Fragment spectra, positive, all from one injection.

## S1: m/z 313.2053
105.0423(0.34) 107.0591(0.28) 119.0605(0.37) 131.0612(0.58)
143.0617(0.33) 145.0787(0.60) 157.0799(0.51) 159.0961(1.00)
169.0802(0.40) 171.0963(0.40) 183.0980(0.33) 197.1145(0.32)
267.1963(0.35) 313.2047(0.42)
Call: No confident formula. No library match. RT 224 s.

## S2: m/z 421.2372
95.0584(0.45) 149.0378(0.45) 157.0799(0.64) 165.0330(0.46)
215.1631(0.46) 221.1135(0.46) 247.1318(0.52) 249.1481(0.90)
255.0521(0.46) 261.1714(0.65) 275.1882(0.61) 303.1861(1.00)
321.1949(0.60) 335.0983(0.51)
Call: No confident formula. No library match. RT 217 s.

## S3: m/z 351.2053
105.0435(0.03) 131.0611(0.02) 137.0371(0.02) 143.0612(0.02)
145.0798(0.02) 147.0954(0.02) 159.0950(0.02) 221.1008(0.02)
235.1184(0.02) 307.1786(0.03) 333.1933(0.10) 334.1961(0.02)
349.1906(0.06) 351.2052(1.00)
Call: Mass differences fit H2O to 333.1933. No confident formula. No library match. RT 213 s.

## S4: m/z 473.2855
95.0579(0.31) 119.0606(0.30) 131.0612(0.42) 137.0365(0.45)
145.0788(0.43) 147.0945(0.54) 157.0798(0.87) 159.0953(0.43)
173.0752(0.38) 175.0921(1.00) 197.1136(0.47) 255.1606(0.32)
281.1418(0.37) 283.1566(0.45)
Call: Low-mass fragments fit 119.0606 C7H7N2+. No confident formula. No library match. RT 215 s.

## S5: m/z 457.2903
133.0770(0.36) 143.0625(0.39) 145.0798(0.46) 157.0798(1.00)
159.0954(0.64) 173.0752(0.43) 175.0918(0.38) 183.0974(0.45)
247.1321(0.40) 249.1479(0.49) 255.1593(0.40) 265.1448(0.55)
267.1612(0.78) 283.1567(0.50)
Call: No confident formula. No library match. RT 207 s.

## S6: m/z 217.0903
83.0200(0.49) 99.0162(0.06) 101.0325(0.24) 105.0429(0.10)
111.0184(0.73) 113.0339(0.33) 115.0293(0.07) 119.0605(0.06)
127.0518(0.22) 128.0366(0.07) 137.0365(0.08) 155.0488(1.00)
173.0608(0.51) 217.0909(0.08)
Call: No confident formula. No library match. RT 170 s.

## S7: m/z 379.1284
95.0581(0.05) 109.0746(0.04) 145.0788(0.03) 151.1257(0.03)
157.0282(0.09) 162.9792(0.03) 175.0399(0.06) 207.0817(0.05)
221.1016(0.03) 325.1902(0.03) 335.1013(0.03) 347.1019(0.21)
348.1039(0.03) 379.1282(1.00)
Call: Mass differences fit CH4O to 347.1019. No confident formula. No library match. RT 198 s.

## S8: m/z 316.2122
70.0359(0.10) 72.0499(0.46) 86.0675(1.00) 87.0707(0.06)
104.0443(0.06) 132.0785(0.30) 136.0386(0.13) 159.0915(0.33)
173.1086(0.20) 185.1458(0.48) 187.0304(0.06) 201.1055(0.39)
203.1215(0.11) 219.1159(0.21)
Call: Tentative composition C16H30NO5+. This scan alone may not settle the call. Much of the strong signal is not assigned to this ion. RT 151 s.

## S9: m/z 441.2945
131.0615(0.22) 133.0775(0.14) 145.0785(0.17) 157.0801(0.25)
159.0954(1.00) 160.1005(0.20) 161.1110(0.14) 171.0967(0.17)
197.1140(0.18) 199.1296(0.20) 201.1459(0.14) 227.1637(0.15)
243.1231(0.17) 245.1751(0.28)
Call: No confident formula. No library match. RT 224 s.

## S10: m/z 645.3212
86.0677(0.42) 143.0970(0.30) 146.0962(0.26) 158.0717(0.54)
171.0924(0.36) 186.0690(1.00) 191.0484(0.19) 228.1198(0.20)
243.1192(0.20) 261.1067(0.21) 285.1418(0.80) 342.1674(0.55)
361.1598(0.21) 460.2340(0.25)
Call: Low-mass fragments fit 146.0962 C10H12N+. No confident formula. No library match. RT 150 s.

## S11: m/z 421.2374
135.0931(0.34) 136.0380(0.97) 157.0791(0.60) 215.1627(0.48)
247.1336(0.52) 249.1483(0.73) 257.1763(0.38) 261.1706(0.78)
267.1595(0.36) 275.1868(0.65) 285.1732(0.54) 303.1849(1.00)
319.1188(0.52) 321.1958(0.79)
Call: No confident formula. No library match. RT 207 s.

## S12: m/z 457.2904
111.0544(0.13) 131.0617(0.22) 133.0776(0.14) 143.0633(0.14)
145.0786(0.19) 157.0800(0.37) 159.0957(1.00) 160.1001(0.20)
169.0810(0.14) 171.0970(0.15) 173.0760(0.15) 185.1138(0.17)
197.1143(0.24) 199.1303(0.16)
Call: Low-mass fragments fit 111.0544 C5H7N2O+. No confident formula. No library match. RT 205 s.

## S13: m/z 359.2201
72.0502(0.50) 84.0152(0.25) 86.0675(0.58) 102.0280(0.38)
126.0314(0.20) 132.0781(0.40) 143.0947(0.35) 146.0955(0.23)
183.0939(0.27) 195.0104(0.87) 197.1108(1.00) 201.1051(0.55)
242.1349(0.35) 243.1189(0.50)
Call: No confident formula. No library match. RT 151 s.

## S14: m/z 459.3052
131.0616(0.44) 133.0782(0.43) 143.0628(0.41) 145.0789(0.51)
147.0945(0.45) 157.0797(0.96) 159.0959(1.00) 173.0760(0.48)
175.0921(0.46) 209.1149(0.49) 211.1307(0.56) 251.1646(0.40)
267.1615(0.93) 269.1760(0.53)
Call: No confident formula. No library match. RT 215 s.

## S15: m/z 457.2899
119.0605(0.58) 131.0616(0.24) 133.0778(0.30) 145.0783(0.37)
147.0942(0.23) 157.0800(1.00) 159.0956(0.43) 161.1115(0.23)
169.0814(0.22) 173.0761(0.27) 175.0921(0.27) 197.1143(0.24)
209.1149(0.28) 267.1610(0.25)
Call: Low-mass fragments fit 119.0605 C7H7N2+. No confident formula. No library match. RT 219 s.

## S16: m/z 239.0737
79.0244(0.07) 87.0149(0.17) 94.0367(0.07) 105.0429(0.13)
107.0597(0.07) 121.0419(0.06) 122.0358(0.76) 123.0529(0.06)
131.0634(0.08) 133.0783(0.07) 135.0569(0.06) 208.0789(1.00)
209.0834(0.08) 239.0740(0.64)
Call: No confident formula. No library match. RT 170 s.

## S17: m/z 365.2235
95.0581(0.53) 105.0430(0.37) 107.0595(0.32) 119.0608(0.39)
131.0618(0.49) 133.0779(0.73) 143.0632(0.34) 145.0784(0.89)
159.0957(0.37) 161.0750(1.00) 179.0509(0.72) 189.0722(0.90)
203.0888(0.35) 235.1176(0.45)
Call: Low-mass fragments fit 119.0608 C7H7N2+, 107.0595 C6H7N2+. No confident formula. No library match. RT 218 s.

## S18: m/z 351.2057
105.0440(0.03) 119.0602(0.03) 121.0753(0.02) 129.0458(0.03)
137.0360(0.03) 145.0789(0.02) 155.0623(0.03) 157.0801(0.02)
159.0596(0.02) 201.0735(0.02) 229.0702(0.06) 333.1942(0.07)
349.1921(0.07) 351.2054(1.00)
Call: Mass differences fit H2O to 333.1942. Low-mass fragments fit 121.0753 C7H9N2+, 119.0602 C7H7N2+, 105.0440 C6H5N2+. No confident formula. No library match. RT 215 s.

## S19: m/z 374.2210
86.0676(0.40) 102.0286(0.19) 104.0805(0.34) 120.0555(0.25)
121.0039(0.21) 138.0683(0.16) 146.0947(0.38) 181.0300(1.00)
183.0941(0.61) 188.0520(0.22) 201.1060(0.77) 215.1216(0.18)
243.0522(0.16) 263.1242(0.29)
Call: Low-mass fragments fit 120.0555 C6H6N3+. No confident formula. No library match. RT 176 s.

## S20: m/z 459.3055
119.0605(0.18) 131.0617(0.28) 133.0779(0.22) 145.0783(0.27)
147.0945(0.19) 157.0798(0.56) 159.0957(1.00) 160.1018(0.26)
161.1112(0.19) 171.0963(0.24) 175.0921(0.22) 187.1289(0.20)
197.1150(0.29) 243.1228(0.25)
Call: Low-mass fragments fit 119.0605 C7H7N2+. No confident formula. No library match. RT 225 s.

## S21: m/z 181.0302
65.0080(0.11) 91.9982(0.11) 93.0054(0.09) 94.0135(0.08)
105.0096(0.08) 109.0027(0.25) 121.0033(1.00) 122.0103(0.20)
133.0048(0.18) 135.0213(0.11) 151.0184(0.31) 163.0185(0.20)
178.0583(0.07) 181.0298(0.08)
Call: Mass differences fit H2O to 163.0185, CH2O to 151.0184. No confident formula. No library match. RT 214 s.

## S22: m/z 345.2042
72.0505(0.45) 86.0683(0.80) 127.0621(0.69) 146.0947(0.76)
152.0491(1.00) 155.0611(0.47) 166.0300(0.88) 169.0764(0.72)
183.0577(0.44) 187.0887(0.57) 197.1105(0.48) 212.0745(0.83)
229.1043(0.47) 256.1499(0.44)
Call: No confident formula. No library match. RT 153 s.

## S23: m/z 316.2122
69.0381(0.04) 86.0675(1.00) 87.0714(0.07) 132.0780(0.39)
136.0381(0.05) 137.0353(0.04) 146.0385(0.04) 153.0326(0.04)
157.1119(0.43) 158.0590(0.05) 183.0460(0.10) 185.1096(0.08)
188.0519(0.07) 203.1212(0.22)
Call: Tentative composition C16H30NO5+. This scan alone may not settle the call. Much of the strong signal is not assigned to this ion. RT 167 s.

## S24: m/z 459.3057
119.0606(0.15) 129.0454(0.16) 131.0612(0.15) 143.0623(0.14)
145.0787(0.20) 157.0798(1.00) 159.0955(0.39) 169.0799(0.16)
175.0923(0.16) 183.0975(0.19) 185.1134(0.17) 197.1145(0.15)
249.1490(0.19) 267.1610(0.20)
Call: Low-mass fragments fit 119.0606 C7H7N2+. No confident formula. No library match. RT 217 s.

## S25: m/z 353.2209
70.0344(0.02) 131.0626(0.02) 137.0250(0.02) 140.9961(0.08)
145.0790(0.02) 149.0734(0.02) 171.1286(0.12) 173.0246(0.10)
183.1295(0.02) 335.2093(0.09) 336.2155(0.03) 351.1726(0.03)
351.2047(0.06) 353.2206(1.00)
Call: Mass differences fit H2O to 335.2093. No confident formula. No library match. RT 193 s.

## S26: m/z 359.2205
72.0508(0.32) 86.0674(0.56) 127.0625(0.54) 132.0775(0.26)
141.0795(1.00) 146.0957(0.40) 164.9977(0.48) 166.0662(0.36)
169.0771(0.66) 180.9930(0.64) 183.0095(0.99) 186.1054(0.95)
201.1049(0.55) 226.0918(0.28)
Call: Low-mass fragments fit 146.0957 C10H12N+. No confident formula. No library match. RT 172 s.

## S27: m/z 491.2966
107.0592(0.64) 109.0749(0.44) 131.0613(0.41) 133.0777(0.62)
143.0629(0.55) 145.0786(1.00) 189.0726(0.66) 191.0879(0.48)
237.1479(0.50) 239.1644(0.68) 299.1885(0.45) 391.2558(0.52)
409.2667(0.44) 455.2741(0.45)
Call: Mass differences fit 2 H2O to 455.2741. No confident formula. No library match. RT 214 s.

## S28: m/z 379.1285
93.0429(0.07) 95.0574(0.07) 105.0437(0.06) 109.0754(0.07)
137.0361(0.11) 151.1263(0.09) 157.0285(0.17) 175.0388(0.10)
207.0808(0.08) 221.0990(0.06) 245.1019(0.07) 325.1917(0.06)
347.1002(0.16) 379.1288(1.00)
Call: Mass differences fit CH4O to 347.1002. Low-mass fragments fit 109.0754 C6H9N2+. Candidate ion formulas, none certain: C19H18F3N2O3+, score 0.18. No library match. RT 197 s.

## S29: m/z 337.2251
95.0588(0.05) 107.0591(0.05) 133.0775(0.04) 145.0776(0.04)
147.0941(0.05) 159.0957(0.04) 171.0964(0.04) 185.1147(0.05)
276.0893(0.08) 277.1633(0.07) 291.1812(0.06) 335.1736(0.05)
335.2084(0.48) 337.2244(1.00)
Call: No confident formula. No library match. RT 222 s.

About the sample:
Species: Pycnoporellus fulgens
Mass spectrometer: impact HD
Setting: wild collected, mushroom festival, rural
Material: mushroom fruiting body tissue
Extract: methanol
Study: Mount Pisgah Mushrooms 2019 Samples
